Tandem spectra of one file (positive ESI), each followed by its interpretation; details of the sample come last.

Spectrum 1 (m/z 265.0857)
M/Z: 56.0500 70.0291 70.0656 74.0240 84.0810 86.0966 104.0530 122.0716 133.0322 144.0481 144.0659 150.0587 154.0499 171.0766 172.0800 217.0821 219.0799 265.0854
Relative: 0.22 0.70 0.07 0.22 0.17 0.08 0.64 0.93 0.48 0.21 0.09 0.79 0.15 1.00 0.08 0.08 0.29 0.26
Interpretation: Likely CSCCC(NC(=O)CC(N)C(=O)O)C(=O)O (C9H16N2O5S, [M+H]+). Confidence 0.78. Retention 25 s.
Peaks: 56.0500 = C3H6N+ | 70.0291 = C3H4NO+ | 70.0656 = C4H8N+ | 74.0240 = C2H4NO2+ | 84.0810 = C5H10N+ | 86.0966 = C5H12N+ | 104.0530 = C4H10NS+ | 133.0322 = C5H9O2S+ | 144.0481 = C6H10NOS+ | 144.0659 = C6H10NO3+ | 150.0587 = C5H12NO2S+ | 154.0499 = C7H8NO3+ | 171.0766 = C7H11N2O3+ (C2H6O2S lost) | 217.0821 = C8H13N2O5+ (CH4S lost) | 219.0799 = C8H15N2O3S+ (CH2O2 lost) | 265.0854 = C9H17N2O5S+ precursor
Ranked candidates for C9H16N2O5S [M+H]+: 78% CSCCC(NC(=O)CC(N)C(=O)O)C(=O)O | 22% something else

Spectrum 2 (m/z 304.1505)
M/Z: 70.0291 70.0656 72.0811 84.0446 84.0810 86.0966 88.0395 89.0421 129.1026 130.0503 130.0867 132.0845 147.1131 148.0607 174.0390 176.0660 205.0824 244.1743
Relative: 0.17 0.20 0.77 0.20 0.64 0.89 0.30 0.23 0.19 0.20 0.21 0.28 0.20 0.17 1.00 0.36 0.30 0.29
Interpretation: C12H22N3O6+; most likely C12H21N3O6 as [M+H]+. No structure assigned. Confidence 0.99. Retention 21 s.
Peaks: 70.0291 = C3H4NO+ | 70.0656 = C4H8N+ | 72.0811 = C4H10N+ | 84.0446 = C4H6NO+ | 84.0810 = C5H10N+ | 86.0966 = C5H12N+ | 88.0395 = C3H6NO2+ | 129.1026 = C6H13N2O+ | 130.0503 = C5H8NO3+ | 130.0867 = C6H12NO2+ | 147.1131 = C6H15N2O2+ | 148.0607 = C5H10NO4+ | 176.0660 = C5H10N3O4+ | 205.0824 = C7H13N2O5+ (C5H9NO lost)

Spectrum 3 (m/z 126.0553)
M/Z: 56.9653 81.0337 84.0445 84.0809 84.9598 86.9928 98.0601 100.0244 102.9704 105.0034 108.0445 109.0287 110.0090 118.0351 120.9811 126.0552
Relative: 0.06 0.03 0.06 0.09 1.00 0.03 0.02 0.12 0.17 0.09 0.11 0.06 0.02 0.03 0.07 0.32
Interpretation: Ion formula C6H8NO2+; adduct and structure open. Some main peaks are unassigned, so the spectrum may be mixed. Retention 20 s.

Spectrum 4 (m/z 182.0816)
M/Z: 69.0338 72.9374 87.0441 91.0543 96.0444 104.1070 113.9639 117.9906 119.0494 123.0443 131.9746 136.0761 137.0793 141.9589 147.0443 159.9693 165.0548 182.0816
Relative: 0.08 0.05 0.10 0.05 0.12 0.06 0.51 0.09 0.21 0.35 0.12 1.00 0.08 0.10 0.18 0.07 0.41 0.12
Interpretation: Likely Tyrosine, NC(Cc1ccc(O)cc1)C(=O)O (C9H11NO3, [M+H]+). Confidence 0.75. Retention 17 s.
Peaks: 69.0338 = C4H5O+ | 87.0441 = C4H7O2+ (C5H5NO lost) | 91.0543 = C7H7+ benzyl/tropylium | 96.0444 = C5H6NO+ (C4H6O2 lost) | 119.0494 = C8H7O+ (CH5NO2 lost) | 123.0443 = C7H7O2+ (C2H5NO lost) | 136.0761 = C8H10NO+ tyrosine immonium | 147.0443 = C9H7O2+ (H2O + NH3 lost) | 165.0548 = C9H9O3+ (NH3 lost) | 182.0816 = C9H12NO3+ precursor
Ranked candidates for C9H11NO3 [M+H]+: 75% Tyrosine, NC(Cc1ccc(O)cc1)C(=O)O | 25% something else

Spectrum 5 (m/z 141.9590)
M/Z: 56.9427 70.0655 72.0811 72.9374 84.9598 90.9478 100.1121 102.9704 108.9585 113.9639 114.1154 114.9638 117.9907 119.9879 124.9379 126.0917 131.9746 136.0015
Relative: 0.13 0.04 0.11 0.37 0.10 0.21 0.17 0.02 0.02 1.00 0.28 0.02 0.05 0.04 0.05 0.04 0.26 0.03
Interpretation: Reads as inorganic or metal-containing ion. Confidence 0.80. Retention 20 s.

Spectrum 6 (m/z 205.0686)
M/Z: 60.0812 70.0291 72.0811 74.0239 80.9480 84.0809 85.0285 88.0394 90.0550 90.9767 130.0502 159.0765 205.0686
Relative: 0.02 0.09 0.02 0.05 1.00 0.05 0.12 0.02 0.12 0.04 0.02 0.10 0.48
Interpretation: Tentative composition C6H14NaO6+. Some main peaks are unassigned, so the spectrum may be mixed. Retention 15 s.

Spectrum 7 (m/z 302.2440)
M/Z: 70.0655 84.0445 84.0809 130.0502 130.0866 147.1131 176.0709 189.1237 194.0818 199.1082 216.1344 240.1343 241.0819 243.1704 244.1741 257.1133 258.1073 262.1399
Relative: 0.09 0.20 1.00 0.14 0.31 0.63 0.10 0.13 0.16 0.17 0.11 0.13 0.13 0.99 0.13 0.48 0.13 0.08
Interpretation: Tentative composition C15H32N3O3+. Confidence 0.74. Retention 18 s.
Peaks: 70.0655 = C4H8N+ | 84.0445 = C4H6NO+ | 84.0809 = C5H10N+ | 130.0502 = C5H8NO3+ | 130.0866 = C6H12NO2+ | 147.1131 = C6H15N2O2+ | 189.1237 = C8H17N2O3+ | 216.1344 = C9H18N3O3+ (C6H14 lost) | 243.1704 = C12H23N2O3+ (C3H9N lost)

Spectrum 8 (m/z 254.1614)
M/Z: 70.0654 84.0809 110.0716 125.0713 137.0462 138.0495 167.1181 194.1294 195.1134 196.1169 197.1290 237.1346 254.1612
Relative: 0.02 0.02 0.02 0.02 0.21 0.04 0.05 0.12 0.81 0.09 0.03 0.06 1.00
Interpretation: Tentatively Verpacamide A, NC(N)=NCCCC1NC(=O)C2CCCN2C1=O or a related isomer (C11H19N5O2, [M+H]+). Likely class: Carboxylic acids and derivatives. Confidence 0.51. Retention 24 s.
Peaks: 137.0462 = C5H5N4O+ | 167.1181 = C9H15N2O+ (C2H5N3O lost) | 194.1294 = C10H16N3O+ (CH4N2O lost) | 195.1134 = C10H15N2O2+ (CH5N3 lost) | 237.1346 = C11H17N4O2+ (NH3 lost) | 254.1612 = C11H20N5O2+ precursor
Ranked candidates for C11H19N5O2 [M+H]+: 51% Verpacamide A, NC(N)=NCCCC1NC(=O)C2CCCN2C1=O | 49% something else

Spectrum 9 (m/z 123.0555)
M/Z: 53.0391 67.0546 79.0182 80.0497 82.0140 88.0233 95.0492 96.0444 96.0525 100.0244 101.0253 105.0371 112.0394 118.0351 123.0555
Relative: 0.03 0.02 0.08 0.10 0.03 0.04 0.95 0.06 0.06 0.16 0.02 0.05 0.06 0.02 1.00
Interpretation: C6H7N2O+; most likely C6H6N2O as [M+H]+. No structure assigned. Retention 20 s.

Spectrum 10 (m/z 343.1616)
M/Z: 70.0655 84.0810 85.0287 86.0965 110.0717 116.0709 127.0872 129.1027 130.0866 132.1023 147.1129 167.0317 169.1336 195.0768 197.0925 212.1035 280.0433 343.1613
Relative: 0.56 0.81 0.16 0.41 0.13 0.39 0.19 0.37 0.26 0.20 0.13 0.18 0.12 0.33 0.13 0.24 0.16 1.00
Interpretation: Tentative composition C14H23N4O6+. Confidence 0.68. Retention 21 s.
Peaks: 70.0655 = C4H8N+ | 84.0810 = C5H10N+ | 85.0287 = C4H5O2+ | 86.0965 = C5H12N+ | 110.0717 = C5H8N3+ | 116.0709 = C5H10NO2+ | 127.0872 = C6H11N2O+ | 129.1027 = C6H13N2O+ | 130.0866 = C6H12NO2+ | 132.1023 = C6H14NO2+ | 147.1129 = C6H15N2O2+ | 169.1336 = C9H17N2O+ | 195.0768 = C9H11N2O3+ | 197.0925 = C9H13N2O3+ | 212.1035 = C9H14N3O3+ | 343.1613 = C14H23N4O6+ precursor

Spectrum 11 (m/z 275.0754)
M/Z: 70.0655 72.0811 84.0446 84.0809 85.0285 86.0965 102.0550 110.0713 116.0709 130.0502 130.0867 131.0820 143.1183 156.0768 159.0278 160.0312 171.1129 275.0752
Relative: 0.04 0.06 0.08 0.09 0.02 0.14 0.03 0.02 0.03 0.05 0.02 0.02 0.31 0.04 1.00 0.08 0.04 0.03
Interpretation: Likely Deoxyinosine, O=c1[nH]cnc2c1ncn2C1CC(O)C(CO)O1 (C10H12N4O4, [M+Na]+). Likely class: Purine nucleosides. Confidence 0.74. Retention 25 s.
Peaks: 70.0655 = C4H8N+ | 72.0811 = C4H10N+ | 84.0446 = C4H6NO+ | 84.0809 = C5H10N+ | 130.0502 = C5H8NO3+ | 159.0278 = C5H4N4NaO+ | 275.0752 = C10H12N4NaO4+ precursor
Ranked candidates for C10H12N4O4 [M+Na]+: 74% Deoxyinosine, O=c1[nH]cnc2c1ncn2C1CC(O)C(CO)O1 | 26% something else

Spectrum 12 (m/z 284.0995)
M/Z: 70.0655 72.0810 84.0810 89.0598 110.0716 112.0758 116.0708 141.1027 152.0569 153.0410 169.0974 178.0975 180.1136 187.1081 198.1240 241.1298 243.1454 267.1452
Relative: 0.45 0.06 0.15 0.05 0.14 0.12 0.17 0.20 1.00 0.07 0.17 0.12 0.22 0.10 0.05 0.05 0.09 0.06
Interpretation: C10H14N5O5+; most likely C10H13N5O5 as [M+H]+. No structure assigned. Confidence 0.83. Retention 23 s.
Peaks: 70.0655 = C4H8N+ | 72.0810 = C4H10N+ | 84.0810 = C5H10N+ | 89.0598 = C4H9O2+ | 110.0716 = C5H8N3+ | 112.0758 = C6H10NO+ | 116.0708 = C5H10NO2+ | 141.1027 = C7H13N2O+ | 152.0569 = C5H6N5O+ | 153.0410 = C5H5N4O2+ | 169.0974 = C8H13N2O2+ | 178.0975 = C9H12N3O+ | 180.1136 = C9H14N3O+
Ranked candidates for C10H13N5O5 [M+H]+: 11% Guanosine, Nc1nc2c(ncn2C2OC(CO)C(O)C2O)c(=O)[nH]1 | 3% Crotonoside, Nc1nc(O)nc2c1ncn2C1OC(CO)C(O)C1O | 86% something else

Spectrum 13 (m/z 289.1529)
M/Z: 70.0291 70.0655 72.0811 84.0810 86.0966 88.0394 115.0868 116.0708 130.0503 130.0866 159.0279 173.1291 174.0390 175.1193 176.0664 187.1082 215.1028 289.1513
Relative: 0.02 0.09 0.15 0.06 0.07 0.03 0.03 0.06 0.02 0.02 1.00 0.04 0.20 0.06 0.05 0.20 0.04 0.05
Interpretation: Fragments with one fitting formula: 116.0708 C5H10NO2+, 86.0966 C5H12N+, 84.0810 C5H10N+, 72.0811 C4H10N+, 70.0655 C4H8N+. No formula scored well. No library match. Retention 21 s.

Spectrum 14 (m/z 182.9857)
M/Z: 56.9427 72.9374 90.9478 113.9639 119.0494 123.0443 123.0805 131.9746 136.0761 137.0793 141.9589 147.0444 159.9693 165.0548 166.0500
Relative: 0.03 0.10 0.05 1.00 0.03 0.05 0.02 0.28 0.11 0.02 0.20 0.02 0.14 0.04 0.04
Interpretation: Reads as inorganic or metal-containing ion. Confidence 0.80. Retention 26 s.

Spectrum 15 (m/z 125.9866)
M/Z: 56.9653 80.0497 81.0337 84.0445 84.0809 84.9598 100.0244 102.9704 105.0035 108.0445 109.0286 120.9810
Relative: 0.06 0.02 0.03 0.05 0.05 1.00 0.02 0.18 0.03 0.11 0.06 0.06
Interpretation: Reads as calcium adduct ion (CaC3H4NO2+). Confidence 0.65. Retention 23 s.

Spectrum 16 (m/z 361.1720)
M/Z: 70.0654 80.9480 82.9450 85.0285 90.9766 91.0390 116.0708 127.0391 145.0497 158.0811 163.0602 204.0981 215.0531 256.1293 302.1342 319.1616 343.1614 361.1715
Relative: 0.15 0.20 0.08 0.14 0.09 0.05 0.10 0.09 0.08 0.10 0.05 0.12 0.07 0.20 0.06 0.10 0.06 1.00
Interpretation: C14H25N4O7+; most likely C14H24N4O7 as [M+H]+. No structure assigned. Confidence 0.71. Retention 17 s.
Peaks: 70.0654 = C4H8N+ | 85.0285 = C4H5O2+ | 91.0390 = C3H7O3+ | 116.0708 = C5H10NO2+ | 127.0391 = C6H7O3+ | 145.0497 = C6H9O4+ | 158.0811 = C7H12NO3+ | 163.0602 = C6H11O5+ | 204.0981 = C7H14N3O4+ | 215.0531 = C7H9N3O5+• | 256.1293 = C11H18N3O4+ | 302.1342 = C12H20N3O6+ (C2H5NO lost) | 319.1616 = C12H23N4O6+ (C2H2O lost) | 343.1614 = C14H23N4O6+ (H2O lost) | 361.1715 = C14H25N4O7+ precursor
Ranked candidates for C14H24N4O7 [M+H]+: 16% CC(=O)NC(CCCN=C1NC(=O)C(CC(O)C(O)CO)N1)C(=O)O (in silico) | 84% something else

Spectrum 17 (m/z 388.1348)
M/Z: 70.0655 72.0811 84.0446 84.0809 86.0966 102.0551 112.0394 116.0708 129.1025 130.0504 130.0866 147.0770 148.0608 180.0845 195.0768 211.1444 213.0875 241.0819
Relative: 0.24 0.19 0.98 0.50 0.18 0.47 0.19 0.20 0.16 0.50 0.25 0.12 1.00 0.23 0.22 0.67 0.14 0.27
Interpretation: Tentative composition C15H22N3O9+. Confidence 0.69. Retention 25 s.
Peaks: 70.0655 = C4H8N+ | 72.0811 = C4H10N+ | 84.0446 = C4H6NO+ | 84.0809 = C5H10N+ | 86.0966 = C5H12N+ | 102.0551 = C4H8NO2+ | 112.0394 = C5H6NO2+ | 116.0708 = C5H10NO2+ | 129.1025 = C6H13N2O+ | 130.0504 = C5H8NO3+ | 130.0866 = C6H12NO2+ | 147.0770 = C5H11N2O3+ | 148.0608 = C5H10NO4+ | 195.0768 = C9H11N2O3+ | 211.1444 = C11H19N2O2+ | 213.0875 = C9H13N2O4+ | 241.0819 = C10H13N2O5+
Ranked candidates for C15H21N3O9 [M+H]+: 11% O=C(O)CCC(NC(=O)C(CCC(=O)O)NC(=O)C1CCC(=O)N1)C(=O)O (in silico) | 89% something else

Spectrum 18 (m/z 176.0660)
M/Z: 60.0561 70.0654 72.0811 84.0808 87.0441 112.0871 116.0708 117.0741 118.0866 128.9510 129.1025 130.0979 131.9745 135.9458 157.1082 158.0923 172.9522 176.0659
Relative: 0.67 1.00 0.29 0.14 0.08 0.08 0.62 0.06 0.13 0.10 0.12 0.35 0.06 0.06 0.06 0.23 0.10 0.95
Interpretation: Tentative formulas, best first: C5H10N3O4+ (50% of fragment height). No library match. Retention 23 s.

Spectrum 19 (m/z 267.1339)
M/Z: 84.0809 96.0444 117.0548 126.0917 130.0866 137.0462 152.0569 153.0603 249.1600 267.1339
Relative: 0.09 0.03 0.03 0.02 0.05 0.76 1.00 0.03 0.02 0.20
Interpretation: Ion formula C13H19N2O4+; adduct and structure open. A better scan would help confirm this. Retention 22 s.

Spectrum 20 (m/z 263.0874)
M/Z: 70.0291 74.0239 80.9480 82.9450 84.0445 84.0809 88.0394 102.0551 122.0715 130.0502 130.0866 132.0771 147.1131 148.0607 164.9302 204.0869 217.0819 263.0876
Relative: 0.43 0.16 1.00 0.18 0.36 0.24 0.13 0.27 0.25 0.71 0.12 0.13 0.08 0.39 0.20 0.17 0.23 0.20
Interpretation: Ion formula C9H15N2O7+; adduct and structure open. Confidence 1.00. Retention 17 s.
Peaks: 70.0291 = C3H4NO+ | 74.0239 = C2H4NO2+ | 84.0445 = C4H6NO+ | 84.0809 = C5H10N+ | 88.0394 = C3H6NO2+ | 102.0551 = C4H8NO2+ | 130.0502 = C5H8NO3+ | 130.0866 = C6H12NO2+ | 147.1131 = C6H15N2O2+ | 148.0607 = C5H10NO4+ | 204.0869 = C8H14NO5+ (CHNO2 lost) | 217.0819 = C8H13N2O5+ (CH2O2 lost) | 263.0876 = C9H15N2O7+ precursor

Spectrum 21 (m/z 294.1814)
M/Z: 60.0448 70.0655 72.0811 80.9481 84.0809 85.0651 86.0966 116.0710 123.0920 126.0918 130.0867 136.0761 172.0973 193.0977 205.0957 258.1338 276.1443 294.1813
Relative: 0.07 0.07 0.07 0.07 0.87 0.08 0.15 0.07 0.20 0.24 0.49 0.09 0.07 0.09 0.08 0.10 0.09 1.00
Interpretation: Tentative composition C15H24N3O3+. Confidence 0.56. Retention 25 s.
Peaks: 60.0448 = C2H6NO+ | 70.0655 = C4H8N+ | 72.0811 = C4H10N+ | 84.0809 = C5H10N+ | 85.0651 = C5H9O+ | 86.0966 = C5H12N+ | 116.0710 = C5H10NO2+ | 123.0920 = C7H11N2+ | 126.0918 = C7H12NO+ | 130.0867 = C6H12NO2+ | 136.0761 = C8H10NO+ | 172.0973 = C8H14NO3+ | 193.0977 = C10H13N2O2+ | 294.1813 = C15H24N3O3+ precursor

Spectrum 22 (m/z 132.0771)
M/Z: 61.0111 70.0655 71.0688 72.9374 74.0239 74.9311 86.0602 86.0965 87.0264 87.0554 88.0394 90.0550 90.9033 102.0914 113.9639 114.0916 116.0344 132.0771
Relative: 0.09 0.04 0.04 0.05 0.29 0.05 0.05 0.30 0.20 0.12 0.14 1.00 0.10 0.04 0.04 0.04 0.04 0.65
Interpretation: Tentatively Creatine, CN(CC(=O)O)C(=N)N (C4H9N3O2, [M+H]+). Likely class: Carboxylic acids and derivatives. Confidence 0.60. Retention 18 s.
Peaks: 74.0239 = C2H4NO2+ (C2H6N2 lost) | 87.0554 = C3H7N2O+ (CH3NO lost) | 88.0394 = C3H6NO2+ (CH4N2 lost) | 90.0550 = C3H8NO2+ (CH2N2 lost) | 132.0771 = C4H10N3O2+ precursor
Ranked candidates for C4H9N3O2 [M+H]+: 60% Creatine, CN(CC(=O)O)C(=N)N | 8% 2-carbamimidamidopropanoic acid, CC(NC(=N)N)C(=O)O | 32% something else

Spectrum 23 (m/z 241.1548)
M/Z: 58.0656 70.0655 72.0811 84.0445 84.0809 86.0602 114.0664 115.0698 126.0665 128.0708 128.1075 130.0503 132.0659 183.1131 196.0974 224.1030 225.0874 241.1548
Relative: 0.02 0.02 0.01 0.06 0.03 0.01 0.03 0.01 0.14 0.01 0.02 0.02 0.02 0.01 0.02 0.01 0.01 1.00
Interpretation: Tentative composition C12H21N2O3+. A better scan would help confirm this. Confidence 0.88. Retention 19 s.
Peaks: 58.0656 = C3H8N+ | 70.0655 = C4H8N+ | 72.0811 = C4H10N+ | 84.0445 = C4H6NO+ | 84.0809 = C5H10N+ | 86.0602 = C4H8NO+ | 128.1075 = C7H14NO+ | 130.0503 = C5H8NO3+ | 132.0659 = C5H10NO3+ | 183.1131 = C9H15N2O2+ (C3H6O lost) | 196.0974 = C10H14NO3+ (C2H7N lost) | 241.1548 = C12H21N2O3+ precursor

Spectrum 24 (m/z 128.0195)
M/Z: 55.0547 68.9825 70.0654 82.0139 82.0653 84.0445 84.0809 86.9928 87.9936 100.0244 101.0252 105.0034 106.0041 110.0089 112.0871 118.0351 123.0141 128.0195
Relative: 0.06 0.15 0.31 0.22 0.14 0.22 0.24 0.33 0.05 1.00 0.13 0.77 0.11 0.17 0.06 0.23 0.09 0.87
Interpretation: Reads as magnesium adduct ion (MgC3H6NO3+). Confidence 0.73. Retention 18 s.

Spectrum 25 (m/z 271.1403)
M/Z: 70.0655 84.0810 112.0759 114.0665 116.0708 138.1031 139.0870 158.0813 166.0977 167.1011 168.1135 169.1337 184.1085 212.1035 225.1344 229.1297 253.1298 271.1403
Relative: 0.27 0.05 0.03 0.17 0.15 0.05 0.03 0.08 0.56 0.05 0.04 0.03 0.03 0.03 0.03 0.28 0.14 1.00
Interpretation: Tentatively CC(=O)NC(CCCNc1nc(O)c(C)[nH]1)C(=O)O (C11H18N4O4, [M+H]+). Likely class: Carboxylic acids and derivatives. Confidence 0.54. Retention 20 s.
Peaks: 70.0655 = C4H8N+ | 84.0810 = C5H10N+ | 112.0759 = C6H10NO+ | 114.0665 = C4H8N3O+ | 116.0708 = C5H10NO2+ | 138.1031 = C7H12N3+ | 139.0870 = C7H11N2O+ | 158.0813 = C7H12NO3+ | 166.0977 = C8H12N3O+ | 168.1135 = C8H14N3O+ | 169.1337 = C9H17N2O+ | 184.1085 = C8H14N3O2+ (C3H5NO2 lost) | 212.1035 = C9H14N3O3+ (C2H5NO lost) | 225.1344 = C10H17N4O2+ (CH2O2 lost) | 229.1297 = C9H17N4O3+ (C2H2O lost) | 253.1298 = C11H17N4O3+ (H2O lost) | 271.1403 = C11H19N4O4+ precursor
Ranked candidates for C11H18N4O4 [M+H]+: 54% CC(=O)NC(CCCNc1nc(O)c(C)[nH]1)C(=O)O | 46% something else

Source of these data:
Organism: Mus musculus
MS platform: Q Exactive
Material: feces
Treatment: mono-colonized with Collinsella aerofaciens
Project: Mono-Colonized GF Reporter Mice
